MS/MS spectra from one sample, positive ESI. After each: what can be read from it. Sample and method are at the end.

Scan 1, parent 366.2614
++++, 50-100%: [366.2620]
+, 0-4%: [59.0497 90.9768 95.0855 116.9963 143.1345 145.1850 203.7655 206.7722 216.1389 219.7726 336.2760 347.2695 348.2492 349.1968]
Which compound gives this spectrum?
Best ion formula, uncertain: C19H37NNaO4+. A better scan would help confirm this. Observed at 3.9 min.

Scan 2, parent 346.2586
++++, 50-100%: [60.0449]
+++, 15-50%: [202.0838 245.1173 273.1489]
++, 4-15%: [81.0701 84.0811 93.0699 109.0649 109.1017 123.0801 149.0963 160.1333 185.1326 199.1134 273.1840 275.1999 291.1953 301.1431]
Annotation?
Best ion formula, uncertain: C18H36NO5+. A better scan would help confirm this. (p = 0.73). Observed at 3.8 min.
Peaks: m/z 275.1999 C18H27O2+ (loss of H9NO3) | m/z 185.1326 C14H17+ (loss of C4H19NO5) | m/z 160.1333 C8H18NO2+ (loss of C10H18O3) | m/z 149.0963 C10H13O+ (loss of C8H23NO4) | m/z 123.0801 C8H11O+ | m/z 109.1017 C8H13+ | m/z 109.0649 C7H9O+ | m/z 93.0699 C7H9+ | m/z 84.0811 C5H10N+ | m/z 81.0701 C6H9+ | m/z 60.0449 C2H6NO+

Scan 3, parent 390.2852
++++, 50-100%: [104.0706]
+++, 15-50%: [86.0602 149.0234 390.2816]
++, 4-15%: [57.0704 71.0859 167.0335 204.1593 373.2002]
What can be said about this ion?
Best ion formula, uncertain: C20H40NO6+. A better scan would help confirm this. (p = 0.71). Observed at 3.7 min.
Peaks: m/z 390.2816 C20H40NO6+ (precursor) | m/z 204.1593 C10H22NO3+ (loss of C10H18O3) | m/z 167.0335 C8H7O4+ | m/z 149.0234 C8H5O3+ | m/z 71.0859 C5H11+ | m/z 57.0704 C4H9+

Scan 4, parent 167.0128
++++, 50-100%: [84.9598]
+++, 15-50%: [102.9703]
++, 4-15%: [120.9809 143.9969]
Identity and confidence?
Likely inorganic or metal-containing ion. (p = 0.80). Observed at 3.8 min.

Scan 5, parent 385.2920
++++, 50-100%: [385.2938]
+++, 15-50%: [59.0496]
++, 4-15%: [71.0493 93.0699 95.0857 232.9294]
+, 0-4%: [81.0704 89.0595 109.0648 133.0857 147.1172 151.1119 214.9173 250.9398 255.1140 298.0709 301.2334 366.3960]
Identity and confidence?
Small ions: 151.1119 C10H15O+, 147.1172 C11H15+, 109.0648 C7H9O+, 95.0857 C7H11+, 93.0699 C7H9+, 89.0595 C4H9O2+, 81.0704 C6H9+, 71.0493 C4H7O+, 59.0496 C3H7O+. No formula scored well. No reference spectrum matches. Observed at 3.9 min.

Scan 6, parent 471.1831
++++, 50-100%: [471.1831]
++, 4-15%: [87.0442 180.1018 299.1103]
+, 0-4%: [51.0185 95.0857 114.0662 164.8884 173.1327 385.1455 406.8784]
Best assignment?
C20H32NaO11+; most likely C20H32O11 as [M+Na]+. No structure assigned. This ion alone may not settle the call. (p = 0.77). Observed at 3.9 min.
Peaks: m/z 471.1831 C20H32NaO11+ (precursor) | m/z 385.1455 C16H26NaO9+ (loss of C4H6O2) | m/z 299.1103 C12H20NaO7+ (loss of C8H12O4) | m/z 173.1327 C13H17+ | m/z 95.0857 C7H11+ | m/z 87.0442 C4H7O2+

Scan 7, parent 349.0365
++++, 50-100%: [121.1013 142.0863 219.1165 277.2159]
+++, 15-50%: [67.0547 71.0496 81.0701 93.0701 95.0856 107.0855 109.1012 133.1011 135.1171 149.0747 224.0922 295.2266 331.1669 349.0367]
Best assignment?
Likely Sulfadimethoxine, COc1cc(NS(=O)(=O)c2ccc(N)cc2)nc(OC)n1 (C12H14N4O4S, [M+K]+). This ion alone may not settle the call. (p = 0.71). Observed at 3.6 min.
Peaks: m/z 349.0367 C12H14KN4O4S+ (precursor) | m/z 224.0922 C11H14NO4+ (loss of CKN3S) | m/z 142.0863 C7H12NO2+ | m/z 133.1011 C10H13+ | m/z 121.1013 C9H13+ | m/z 109.1012 C8H13+ | m/z 107.0855 C8H11+ | m/z 95.0856 C7H11+ | m/z 93.0701 C7H9+ | m/z 81.0701 C6H9+ | m/z 71.0496 C4H7O+ | m/z 67.0547 C5H7+

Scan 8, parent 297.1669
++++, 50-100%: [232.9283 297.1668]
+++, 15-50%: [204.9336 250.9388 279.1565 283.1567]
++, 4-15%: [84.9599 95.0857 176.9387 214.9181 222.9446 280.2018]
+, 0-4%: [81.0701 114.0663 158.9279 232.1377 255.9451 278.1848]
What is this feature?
C14H26NaO5+; most likely C14H26O5 as [M+Na]+. No structure assigned. Much of the strong signal is not assigned to this ion. Observed at 3.7 min.

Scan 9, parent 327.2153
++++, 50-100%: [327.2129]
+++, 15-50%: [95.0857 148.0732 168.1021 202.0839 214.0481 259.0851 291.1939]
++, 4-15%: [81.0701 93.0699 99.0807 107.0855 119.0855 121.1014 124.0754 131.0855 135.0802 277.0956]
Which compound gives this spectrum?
Neutral losses: 2 H2O to 291.1939. Small ions: 131.0855 C10H11+, 121.1014 C9H13+, 119.0855 C9H11+, 107.0855 C8H11+, 99.0807 C6H11O+, 95.0857 C7H11+, 93.0699 C7H9+, 81.0701 C6H9+. No formula scored well. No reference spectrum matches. Observed at 3.6 min.

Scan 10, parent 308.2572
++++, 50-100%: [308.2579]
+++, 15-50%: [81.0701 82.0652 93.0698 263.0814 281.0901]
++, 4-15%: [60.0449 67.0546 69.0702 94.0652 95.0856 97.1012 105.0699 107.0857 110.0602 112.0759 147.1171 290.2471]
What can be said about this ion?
Best ion formula, uncertain: C19H34NO2+. A better scan would help confirm this. (p = 0.88). Observed at 3.9 min.
Peaks: m/z 308.2579 C19H34NO2+ (precursor) | m/z 290.2471 C19H32NO+ (loss of H2O) | m/z 147.1171 C11H15+ (loss of C8H19NO2) | m/z 107.0857 C8H11+ | m/z 105.0699 C8H9+ | m/z 97.1012 C7H13+ | m/z 95.0856 C7H11+ | m/z 93.0698 C7H9+ | m/z 81.0701 C6H9+ | m/z 69.0702 C5H9+ | m/z 67.0546 C5H7+

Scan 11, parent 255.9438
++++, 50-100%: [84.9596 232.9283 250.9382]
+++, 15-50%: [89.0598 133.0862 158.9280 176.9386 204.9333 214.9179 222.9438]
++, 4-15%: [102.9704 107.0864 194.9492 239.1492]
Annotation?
Likely inorganic or metal-containing ion. (p = 0.80). Observed at 3.8 min.

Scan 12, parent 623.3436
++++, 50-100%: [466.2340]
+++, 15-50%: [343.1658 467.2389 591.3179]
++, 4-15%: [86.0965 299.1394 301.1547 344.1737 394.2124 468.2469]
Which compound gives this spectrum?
Best ion formula, uncertain: C34H47N4O7+. (p = 0.66). Observed at 3.7 min.
Peaks: m/z 591.3179 C33H43N4O6+ (loss of CH4O) | m/z 466.2340 C26H32N3O5+ (loss of C8H15NO2) | m/z 394.2124 C23H28N3O3+ | m/z 343.1658 C19H23N2O4+ | m/z 301.1547 C17H21N2O3+ | m/z 299.1394 C17H19N2O3+ | m/z 86.0965 C5H12N+

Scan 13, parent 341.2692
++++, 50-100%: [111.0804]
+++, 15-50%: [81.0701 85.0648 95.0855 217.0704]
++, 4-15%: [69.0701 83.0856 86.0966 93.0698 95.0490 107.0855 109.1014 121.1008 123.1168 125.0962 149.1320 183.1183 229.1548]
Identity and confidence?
C20H37O4+; most likely C20H36O4 as [M+H]+. No structure assigned. (p = 0.83). Observed at 3.6 min.
Peaks: m/z 149.1320 C11H17+ (loss of C9H20O4) | m/z 125.0962 C8H13O+ | m/z 123.1168 C9H15+ | m/z 121.1008 C9H13+ | m/z 111.0804 C7H11O+ | m/z 109.1014 C8H13+ | m/z 107.0855 C8H11+ | m/z 95.0855 C7H11+ | m/z 95.0490 C6H7O+ | m/z 93.0698 C7H9+ | m/z 85.0648 C5H9O+ | m/z 83.0856 C6H11+ | m/z 81.0701 C6H9+ | m/z 69.0701 C5H9+

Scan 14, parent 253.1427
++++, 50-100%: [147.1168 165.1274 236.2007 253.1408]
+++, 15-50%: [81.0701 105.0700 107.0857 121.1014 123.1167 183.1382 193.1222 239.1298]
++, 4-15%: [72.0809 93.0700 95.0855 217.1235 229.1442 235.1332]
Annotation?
Neutral losses: C2H4O2 to 193.1222, C5H8O4 to 121.1014, C6H10O4 to 107.0857. Small ions: 147.1168 C11H15+, 123.1167 C9H15+, 121.1014 C9H13+, 107.0857 C8H11+, 105.0700 C8H9+, 95.0855 C7H11+, 93.0700 C7H9+, 81.0701 C6H9+, 72.0809 C4H10N+. No formula scored well. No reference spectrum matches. Observed at 3.7 min.

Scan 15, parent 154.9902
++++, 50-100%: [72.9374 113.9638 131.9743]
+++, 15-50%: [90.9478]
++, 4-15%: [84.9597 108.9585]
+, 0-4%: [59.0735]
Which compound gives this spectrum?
Likely inorganic or metal-containing ion. (p = 0.80). Observed at 3.9 min.

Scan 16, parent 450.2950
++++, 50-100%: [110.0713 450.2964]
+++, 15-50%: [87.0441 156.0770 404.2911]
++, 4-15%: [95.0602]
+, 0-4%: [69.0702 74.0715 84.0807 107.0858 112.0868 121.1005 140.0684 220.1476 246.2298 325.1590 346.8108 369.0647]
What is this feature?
Best ion formula, uncertain: C24H40N3O5+. (p = 0.58). Observed at 3.9 min.
Peaks: m/z 450.2964 C24H40N3O5+ (precursor) | m/z 404.2911 C23H38N3O3+ (loss of CH2O2) | m/z 156.0770 C6H10N3O2+ | m/z 121.1005 C9H13+ | m/z 112.0868 C5H10N3+ | m/z 110.0713 C5H8N3+ | m/z 107.0858 C8H11+ | m/z 95.0602 C5H7N2+ | m/z 87.0441 C4H7O2+ | m/z 84.0807 C5H10N+ | m/z 69.0702 C5H9+

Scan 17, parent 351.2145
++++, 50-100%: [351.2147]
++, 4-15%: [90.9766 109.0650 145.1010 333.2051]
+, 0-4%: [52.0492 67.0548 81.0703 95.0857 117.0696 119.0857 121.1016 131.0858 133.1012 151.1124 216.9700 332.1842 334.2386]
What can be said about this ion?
Best ion formula, uncertain: C20H31O5+. A better scan would help confirm this. (p = 0.86). Observed at 3.9 min.
Peaks: m/z 351.2147 C20H31O5+ (precursor) | m/z 333.2051 C20H29O4+ (loss of H2O) | m/z 151.1124 C10H15O+ | m/z 145.1010 C11H13+ | m/z 133.1012 C10H13+ | m/z 131.0858 C10H11+ | m/z 121.1016 C9H13+ | m/z 119.0857 C9H11+ | m/z 117.0696 C9H9+ | m/z 109.0650 C7H9O+ | m/z 95.0857 C7H11+ | m/z 81.0703 C6H9+ | m/z 67.0548 C5H7+

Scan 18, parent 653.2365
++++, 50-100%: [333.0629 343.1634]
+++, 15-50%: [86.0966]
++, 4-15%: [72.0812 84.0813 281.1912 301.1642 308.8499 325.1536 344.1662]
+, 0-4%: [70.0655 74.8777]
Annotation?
Small ions: 86.0966 C5H12N+, 84.0813 C5H10N+, 72.0812 C4H10N+. Possible markers: 86.0966 (leucine or isoleucine immonium). Formula candidates: C24H42N2NaO17+ 0.09. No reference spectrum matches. Observed at 3.7 min.

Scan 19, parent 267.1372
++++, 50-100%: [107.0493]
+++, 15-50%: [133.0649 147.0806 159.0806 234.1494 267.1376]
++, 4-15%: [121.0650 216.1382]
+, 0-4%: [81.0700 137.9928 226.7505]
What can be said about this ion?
C18H19O2+; most likely C18H18O2 as [M+H]+. No structure assigned. (p = 0.76). Observed at 3.7 min.
Peaks: m/z 267.1376 C18H19O2+ (precursor) | m/z 159.0806 C11H11O+ (loss of C7H8O) | m/z 147.0806 C10H11O+ (loss of C8H8O) | m/z 133.0649 C9H9O+ (loss of C9H10O) | m/z 121.0650 C8H9O+ (loss of C10H10O) | m/z 107.0493 C7H7O+ (loss of C11H12O)
Possible structures for C18H18O2 [M+H]+ (probability): 4b,5,6,10b,11,12-hexahydrochrysene-2,8-diol, Oc1ccc2c(c1)CCC1c3ccc(O)cc3CCC21 (0.08) | Oc1ccc2c(c1)CCC1(C2)Cc2ccc(O)cc2C1 (0.05) | Oc1ccc2c(c1)CC1(CC2)Cc2ccc(O)cc2C1 (0.04) | other (0.83)

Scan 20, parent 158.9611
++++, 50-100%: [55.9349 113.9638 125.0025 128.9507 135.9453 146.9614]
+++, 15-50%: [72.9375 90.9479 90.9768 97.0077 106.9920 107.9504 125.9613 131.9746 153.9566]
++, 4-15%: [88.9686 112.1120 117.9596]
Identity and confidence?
Likely inorganic or metal-containing ion. (p = 0.80). Observed at 3.7 min.

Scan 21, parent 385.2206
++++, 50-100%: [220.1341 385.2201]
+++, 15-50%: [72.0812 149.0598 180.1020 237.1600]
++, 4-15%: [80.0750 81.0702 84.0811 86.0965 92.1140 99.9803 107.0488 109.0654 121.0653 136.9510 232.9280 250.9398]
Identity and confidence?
Small ions: 121.0653 C8H9O+, 109.0654 C7H9O+, 86.0965 C5H12N+, 84.0811 C5H10N+, 81.0702 C6H9+, 72.0812 C4H10N+. Possible markers: 86.0965 (leucine or isoleucine immonium). No formula scored well. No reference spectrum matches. Observed at 3.6 min.

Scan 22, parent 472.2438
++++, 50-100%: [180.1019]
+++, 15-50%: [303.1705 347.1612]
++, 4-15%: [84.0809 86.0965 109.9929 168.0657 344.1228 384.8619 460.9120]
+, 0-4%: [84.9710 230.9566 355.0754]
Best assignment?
Best ion formula, uncertain: C25H34N3O6+. This ion alone may not settle the call. (p = 0.78). Observed at 3.8 min.
Peaks: m/z 347.1612 C18H23N2O5+ (loss of C7H11NO) | m/z 344.1228 C17H18N3O5+ (loss of C8H16O) | m/z 303.1705 C17H23N2O3+ (loss of C8H11NO3) | m/z 180.1019 C10H14NO2+ | m/z 168.0657 C8H10NO3+ | m/z 86.0965 C5H12N+ | m/z 84.0809 C5H10N+

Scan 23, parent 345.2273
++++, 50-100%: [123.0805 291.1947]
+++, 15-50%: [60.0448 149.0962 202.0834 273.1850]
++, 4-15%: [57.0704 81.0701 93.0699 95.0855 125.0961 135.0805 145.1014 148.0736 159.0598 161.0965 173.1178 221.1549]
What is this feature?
C18H33O6+; most likely C18H32O6 as [M+H]+. No structure assigned. (p = 0.88). Observed at 3.7 min.
Peaks: m/z 291.1947 C18H27O3+ (loss of 3 H2O) | m/z 273.1850 C18H25O2+ (loss of H8O4) | m/z 173.1178 C9H17O3+ (loss of C9H16O3) | m/z 161.0965 C11H13O+ (loss of C7H20O5) | m/z 149.0962 C10H13O+ (loss of C8H20O5) | m/z 145.1014 C11H13+ | m/z 135.0805 C9H11O+ | m/z 125.0961 C8H13O+ | m/z 123.0805 C8H11O+ | m/z 95.0855 C7H11+ | m/z 93.0699 C7H9+ | m/z 81.0701 C6H9+ | m/z 57.0704 C4H9+
Possible structures for C18H32O6 [M+H]+ (probability): delta14-10-PhytoF, CCC(O)C=CC1OC(C(O)CCCCCCCC(=O)O)CC1O (0.06) | FA 18:2+4O, CCC(O)C1CC(O)C(C=CC(O)CCCCCCCC(=O)O)O1 (0.05) | delta14-9-PhytoF, CCC(O)C=CC(O)C1CC(O)C(CCCCCCCC(=O)O)O1 (0.04) | other (0.85)

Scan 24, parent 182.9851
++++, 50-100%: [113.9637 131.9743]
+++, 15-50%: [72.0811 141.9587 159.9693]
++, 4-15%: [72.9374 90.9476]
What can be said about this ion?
Likely inorganic or metal-containing ion. (p = 0.80). Observed at 3.8 min.

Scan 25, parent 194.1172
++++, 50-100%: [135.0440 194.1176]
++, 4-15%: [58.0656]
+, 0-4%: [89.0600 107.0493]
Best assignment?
Tentatively (4-carboxyphenyl)methyl-trimethylazanium, C[N+](C)(C)Cc1ccc(C(=O)O)cc1 (C11H16NO2, [M]+). (p = 0.58). Observed at 3.6 min.
Peaks: m/z 194.1176 C11H16NO2+ (precursor) | m/z 135.0440 C8H7O2+ (loss of C3H9N) | m/z 107.0493 C7H7O+ (loss of C4H9NO) | m/z 58.0656 C3H8N+ (loss of C8H8O2)
Possible structures for C11H16NO2 [M]+ (probability): (4-carboxyphenyl)methyl-trimethylazanium, C[N+](C)(C)Cc1ccc(C(=O)O)cc1 (0.58) | (3-carboxyphenyl)methyl-trimethylazanium, C[N+](C)(C)Cc1cccc(C(=O)O)c1 (0.06) | other (0.36)
